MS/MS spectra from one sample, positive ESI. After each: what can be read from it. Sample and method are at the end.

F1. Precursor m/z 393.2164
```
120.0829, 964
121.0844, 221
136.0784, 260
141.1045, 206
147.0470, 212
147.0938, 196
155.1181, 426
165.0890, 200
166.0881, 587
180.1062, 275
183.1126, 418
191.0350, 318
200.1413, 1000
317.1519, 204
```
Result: Tentative composition C19H29N4O5+. This scan alone may not settle the call. Retention time: 4.0 min.

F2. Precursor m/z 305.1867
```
107.0860, 194 C8H11+
120.0821, 211
121.0990, 206
124.0763, 132 C7H10NO+
133.1010, 227 C10H13+
137.0939, 117
138.0923, 151 C8H12NO+
145.0997, 124 C11H13+
148.0759, 410 C9H10NO+
151.1129, 137
166.0859, 199 C9H12NO2+
180.1008, 1000 C10H14NO2+
181.1064, 139
249.1839, 384 C16H25O2+
```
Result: Likely formula C17H24N2O3 ([M+H]+, ion C17H25N2O3+). This scan alone may not settle the call. Retention time: 6.4 min.

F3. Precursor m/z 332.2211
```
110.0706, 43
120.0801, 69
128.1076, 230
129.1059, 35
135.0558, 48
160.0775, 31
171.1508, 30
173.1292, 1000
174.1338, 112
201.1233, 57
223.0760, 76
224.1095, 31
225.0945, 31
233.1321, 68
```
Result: Tentative composition C20H30NO3+. Much of the strong signal is not assigned to this ion. Retention time: 3.3 min.

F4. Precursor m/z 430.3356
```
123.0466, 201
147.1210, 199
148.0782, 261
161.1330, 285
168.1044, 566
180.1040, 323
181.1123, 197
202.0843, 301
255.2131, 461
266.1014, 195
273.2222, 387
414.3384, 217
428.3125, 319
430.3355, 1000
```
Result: By mass alone: 161.1330 C12H17+. No confident formula. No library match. Retention time: 5.7 min.

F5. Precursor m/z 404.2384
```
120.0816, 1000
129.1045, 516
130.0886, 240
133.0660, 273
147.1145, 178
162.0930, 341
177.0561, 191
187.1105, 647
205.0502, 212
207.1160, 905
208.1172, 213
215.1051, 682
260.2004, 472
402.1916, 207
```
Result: By mass alone: 120.0816 C8H10N+. No confident formula. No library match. Retention time: 4.0 min.

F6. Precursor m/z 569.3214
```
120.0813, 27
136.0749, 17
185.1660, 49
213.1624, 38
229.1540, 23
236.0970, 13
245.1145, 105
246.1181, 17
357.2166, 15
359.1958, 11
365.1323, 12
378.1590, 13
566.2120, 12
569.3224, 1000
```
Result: By mass alone: 120.0813 C8H10N+. No confident formula. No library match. Retention time: 3.9 min.

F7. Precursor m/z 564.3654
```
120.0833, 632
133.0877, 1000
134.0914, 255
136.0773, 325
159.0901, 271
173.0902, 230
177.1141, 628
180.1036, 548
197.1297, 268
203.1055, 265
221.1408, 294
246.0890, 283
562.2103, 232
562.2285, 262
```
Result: No confident formula. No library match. Retention time: 3.9 min.

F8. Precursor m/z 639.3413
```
168.0652, 61 C8H10NO3+
180.1028, 1000 C10H14NO2+
181.1051, 104
305.1861, 39
345.1819, 25
347.1611, 382
348.1640, 82
470.2656, 68
471.2683, 24
```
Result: Likely formula C34H46N4O8 ([M+H]+, ion C34H47N4O8+). Retention time: 6.4 min.

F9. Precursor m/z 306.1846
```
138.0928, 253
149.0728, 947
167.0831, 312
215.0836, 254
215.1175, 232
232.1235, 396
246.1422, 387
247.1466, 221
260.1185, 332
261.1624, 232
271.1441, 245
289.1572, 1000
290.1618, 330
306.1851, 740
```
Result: Precursor loses NH3 to 289.1572, CH3NO to 261.1624. Candidate ion formulas, none certain: C13H28N3O3S+, score 0.38. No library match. Retention time: 3.8 min.

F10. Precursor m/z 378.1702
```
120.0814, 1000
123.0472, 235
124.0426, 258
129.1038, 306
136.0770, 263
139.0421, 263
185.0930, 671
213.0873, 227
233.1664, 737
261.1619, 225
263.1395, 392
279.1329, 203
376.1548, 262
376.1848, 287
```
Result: By mass alone: 120.0814 C8H10N+. No confident formula. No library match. Retention time: 3.1 min.

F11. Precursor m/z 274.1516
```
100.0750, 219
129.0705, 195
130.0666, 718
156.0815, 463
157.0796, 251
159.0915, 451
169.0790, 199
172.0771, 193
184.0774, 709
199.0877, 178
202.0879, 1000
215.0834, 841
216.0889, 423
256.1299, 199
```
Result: No confident formula. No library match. Retention time: 3.1 min.

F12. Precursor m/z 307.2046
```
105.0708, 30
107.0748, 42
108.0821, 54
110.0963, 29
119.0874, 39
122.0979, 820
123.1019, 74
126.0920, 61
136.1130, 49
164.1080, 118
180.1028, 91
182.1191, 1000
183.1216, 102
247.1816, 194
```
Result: Precursor loses C2H4O2 to 247.1816. By mass alone: 126.0920 C7H12NO+. No confident formula. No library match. Retention time: 5.8 min.

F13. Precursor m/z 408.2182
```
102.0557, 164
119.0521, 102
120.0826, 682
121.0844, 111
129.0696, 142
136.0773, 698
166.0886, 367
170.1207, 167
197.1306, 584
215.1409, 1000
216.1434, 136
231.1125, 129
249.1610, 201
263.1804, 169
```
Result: By mass alone: 129.0696 C10H9+, 102.0557 C4H8NO2+. No confident formula. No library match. Retention time: 4.0 min.

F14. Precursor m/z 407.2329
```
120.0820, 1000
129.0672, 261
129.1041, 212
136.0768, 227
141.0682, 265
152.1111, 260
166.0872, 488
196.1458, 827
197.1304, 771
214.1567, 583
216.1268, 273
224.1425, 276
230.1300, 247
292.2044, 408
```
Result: No confident formula. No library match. Retention time: 3.9 min.

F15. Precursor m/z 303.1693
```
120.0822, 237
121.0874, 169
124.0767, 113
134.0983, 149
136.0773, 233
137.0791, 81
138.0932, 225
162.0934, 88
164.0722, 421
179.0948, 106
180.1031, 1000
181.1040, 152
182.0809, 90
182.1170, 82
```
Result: Tentative composition C17H23N2O3+. This scan alone may not settle the call. Retention time: 6.0 min.

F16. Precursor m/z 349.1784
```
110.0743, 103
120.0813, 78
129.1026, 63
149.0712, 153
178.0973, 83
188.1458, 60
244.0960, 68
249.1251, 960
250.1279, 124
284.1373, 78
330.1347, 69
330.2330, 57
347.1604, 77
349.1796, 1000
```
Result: By mass alone: 120.0813 C8H10N+. No confident formula. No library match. Retention time: 3.5 min.

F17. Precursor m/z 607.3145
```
148.0758, 325 C9H10NO+
150.0916, 158 C9H12NO+
166.0860, 1000 C9H12NO2+
167.0896, 139
168.1019, 480 C9H14NO2+
180.1021, 139 C10H14NO2+
273.1606, 216 C16H21N2O2+
275.1745, 151 C16H23N2O2+
291.1705, 285 C16H23N2O3+
293.1864, 286 C16H25N2O3+
315.0508, 237
316.0567, 60
357.1470, 84 C24H21O3+
482.2308, 70
```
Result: Tentative composition C33H43N4O7+. Retention time: 6.4 min.

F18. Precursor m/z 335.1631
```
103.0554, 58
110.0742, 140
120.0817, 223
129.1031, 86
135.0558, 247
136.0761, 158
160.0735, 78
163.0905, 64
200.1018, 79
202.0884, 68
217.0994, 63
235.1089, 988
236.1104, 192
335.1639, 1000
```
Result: By mass alone: 136.0761 C8H10NO+, 129.1031 C6H13N2O+, 120.0817 C8H10N+. No confident formula. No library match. Retention time: 3.1 min.

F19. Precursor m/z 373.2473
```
129.0665, 632 C5H9N2O2+
129.1048, 236
143.1181, 266 C7H15N2O+
152.1073, 178 C9H14NO+
159.0942, 180
169.1340, 161 C9H17N2O+
196.0949, 224
196.1449, 1000 C10H18N3O+
197.1305, 927 C15H17+
214.1083, 196 C10H16NO4+
214.1552, 520 C10H20N3O2+
223.0601, 217
224.1410, 192
355.2391, 185
```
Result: Likely formula C17H32N4O5 ([M+H]+, ion C17H33N4O5+). This scan alone may not settle the call. Retention time: 3.1 min.

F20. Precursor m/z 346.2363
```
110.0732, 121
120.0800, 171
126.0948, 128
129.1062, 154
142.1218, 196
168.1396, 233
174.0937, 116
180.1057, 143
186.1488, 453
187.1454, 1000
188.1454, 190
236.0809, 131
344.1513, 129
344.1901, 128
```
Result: Tentative composition C21H32NO3+. This scan alone may not settle the call. Much of the strong signal is not assigned to this ion. Retention time: 3.3 min.

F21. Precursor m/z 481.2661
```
110.0720, 65
120.0825, 121
128.0710, 65 C6H10NO2+
129.1040, 133
138.0591, 74
156.0114, 78
187.1120, 85 C13H15O+
193.0982, 69
215.1437, 94 C15H19O+
227.0939, 107
249.1277, 126 C18H17O+
277.1513, 77 C13H22N2NaO3+
438.2359, 65
481.2690, 1000 C26H38N2NaO5+ (precursor)
```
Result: Tentative composition C26H38N2NaO5+. Another ion of the same compound would help confirm this. Retention time: 3.6 min.

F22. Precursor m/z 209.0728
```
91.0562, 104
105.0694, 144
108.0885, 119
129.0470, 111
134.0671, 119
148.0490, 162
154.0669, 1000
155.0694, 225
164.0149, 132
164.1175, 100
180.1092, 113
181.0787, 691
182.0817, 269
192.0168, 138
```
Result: Precursor loses CO to 181.0787, C2H7N to 164.0149. By mass alone: 105.0694 C8H9+. No confident formula. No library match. Retention time: 3.2 min.

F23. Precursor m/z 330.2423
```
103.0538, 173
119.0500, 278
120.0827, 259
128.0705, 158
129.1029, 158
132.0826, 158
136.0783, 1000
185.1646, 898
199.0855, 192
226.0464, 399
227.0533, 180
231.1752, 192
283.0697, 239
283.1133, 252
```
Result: Tentative composition C21H32NO2+. Much of the strong signal is not assigned to this ion. Retention time: 3.0 min.

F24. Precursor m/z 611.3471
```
108.0809, 94 C7H10N+
126.0932, 45
150.0920, 437 C9H12NO+
166.0858, 90 C9H12NO2+
168.1024, 1000 C9H14NO2+
169.1051, 96
180.1024, 658 C10H14NO2+
181.1064, 68
233.1652, 59 C14H21N2O+
275.1764, 454 C16H23N2O2+
276.1800, 94
293.1865, 654 C16H25N2O3+
294.1893, 112
321.1816, 62
```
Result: Tentative composition C33H47N4O7+. Retention time: 6.5 min.

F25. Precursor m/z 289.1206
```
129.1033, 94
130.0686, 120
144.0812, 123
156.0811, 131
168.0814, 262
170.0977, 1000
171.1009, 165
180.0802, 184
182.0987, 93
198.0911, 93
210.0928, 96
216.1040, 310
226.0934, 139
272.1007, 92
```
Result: Composition C15H17N2O4+; not identified further. This scan alone may not settle the call. Retention time: 2.9 min.

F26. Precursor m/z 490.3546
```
135.0814, 303 C9H11O+
161.1328, 356 C12H17+
180.1030, 287
255.2098, 561 C19H27+
271.2068, 362 C19H27O+
273.2221, 1000 C19H29O+
383.2928, 294 C26H39O2+
410.3043, 269 C27H40NO2+
412.3233, 559 C27H42NO2+
428.3180, 581 C27H42NO3+
430.3320, 798 C27H44NO3+
431.3374, 296
472.3420, 303 C29H46NO4+
490.3529, 305 C29H48NO5+ (precursor)
```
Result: Likely formula C29H47NO5 ([M+H]+, ion C29H48NO5+). Retention time: 6.4 min.
Candidates for C29H47NO5 [M+H]+, with the chance of each: CC(=O)OC1CC(CO)CNC12OC1CC3C4CCC5CC(O)CCC5(C)C4CCC3(C)C1C2C (in silico) (0.10); CC(=O)OC1CCC2(C)C(CCC3C2CCC2(C)C3CC3OC4(NCC(CO)CC4O)C(C)C32)C1 (in silico) (0.03); other (0.87)

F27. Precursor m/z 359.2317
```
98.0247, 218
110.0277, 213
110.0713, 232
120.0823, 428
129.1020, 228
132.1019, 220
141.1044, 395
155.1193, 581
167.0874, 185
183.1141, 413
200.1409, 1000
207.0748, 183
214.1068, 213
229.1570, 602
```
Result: By mass alone: 98.0247 C4H4NO2+. No confident formula. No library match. Retention time: 3.2 min.

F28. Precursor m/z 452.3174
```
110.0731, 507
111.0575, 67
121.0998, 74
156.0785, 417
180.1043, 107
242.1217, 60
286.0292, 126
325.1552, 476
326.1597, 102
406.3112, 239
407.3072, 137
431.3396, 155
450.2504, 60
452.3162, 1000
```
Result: Precursor loses CH2O2 to 406.3112. No confident formula. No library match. Retention time: 5.8 min.

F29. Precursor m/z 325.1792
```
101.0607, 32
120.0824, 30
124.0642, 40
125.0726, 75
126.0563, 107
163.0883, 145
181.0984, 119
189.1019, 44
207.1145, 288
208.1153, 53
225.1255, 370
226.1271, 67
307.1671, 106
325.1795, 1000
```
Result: Precursor loses H2O to 307.1671. By mass alone: 101.0607 C5H9O2+. Candidate ion formulas, none certain: C13H29N2O5S+, score 0.10. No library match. Retention time: 3.1 min.

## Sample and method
The study covers: Homo sapiens, Rattus norvegicus
Mass spectrometer: maXis
Preparation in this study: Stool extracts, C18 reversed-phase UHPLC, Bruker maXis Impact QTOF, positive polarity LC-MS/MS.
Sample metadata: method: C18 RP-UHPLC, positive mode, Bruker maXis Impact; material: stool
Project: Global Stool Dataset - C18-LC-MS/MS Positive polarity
Tags: Stool
MassIVE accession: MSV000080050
